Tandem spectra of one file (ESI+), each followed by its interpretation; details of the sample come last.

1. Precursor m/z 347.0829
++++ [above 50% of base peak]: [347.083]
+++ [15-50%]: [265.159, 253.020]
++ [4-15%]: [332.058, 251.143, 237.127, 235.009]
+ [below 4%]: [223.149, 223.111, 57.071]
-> Unknown. RT 10.3 min.

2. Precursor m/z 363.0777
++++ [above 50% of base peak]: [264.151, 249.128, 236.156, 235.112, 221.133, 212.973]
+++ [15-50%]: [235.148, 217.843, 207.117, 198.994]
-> Unassigned. RT 10.4 min.

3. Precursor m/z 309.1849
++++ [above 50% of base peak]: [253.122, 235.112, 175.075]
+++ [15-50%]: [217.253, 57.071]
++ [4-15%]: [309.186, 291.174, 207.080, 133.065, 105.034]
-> C21H25O2+; most likely C21H24O2 as [M+H]+. No structure assigned. RT 10.4 min.
Assigned peaks: 309.186: precursor; 253.122: C17H17O2+ loss of C4H8; 235.112: C17H15O+ loss of C4H10O; 207.080: C15H11O+ loss of C6H14O; 175.075: C11H11O2+ loss of C10H14; 133.065: C9H9O+ loss of C12H16O; 105.034: C7H5O+; 57.071: C4H9+

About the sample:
Source given for the study: environmental samples
Instrument: Q Exactive
Material: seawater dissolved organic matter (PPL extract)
Setting: shipboard incubation experiment
Method: LC-MS/MS positive mode, Q Exactive
Dataset: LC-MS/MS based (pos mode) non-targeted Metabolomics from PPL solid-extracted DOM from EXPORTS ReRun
